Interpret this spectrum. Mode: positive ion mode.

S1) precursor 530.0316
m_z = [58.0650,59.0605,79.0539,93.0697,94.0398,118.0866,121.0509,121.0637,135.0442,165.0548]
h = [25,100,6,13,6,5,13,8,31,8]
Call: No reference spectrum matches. Ranked ion formulas (unconfirmed): C13H18N5O14P2+, score 0.45. Fragments with one fitting formula: 118.0866 C5H12NO2+, 94.0398 C4H4N3+, 93.0697 C7H9+, 79.0539 C6H7+, 59.0605 C2H7N2+, 58.0650 C3H8N+. It comes off at 255 s.

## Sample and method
Source given for the study: Water
Material: river water passive sampler extract
Method: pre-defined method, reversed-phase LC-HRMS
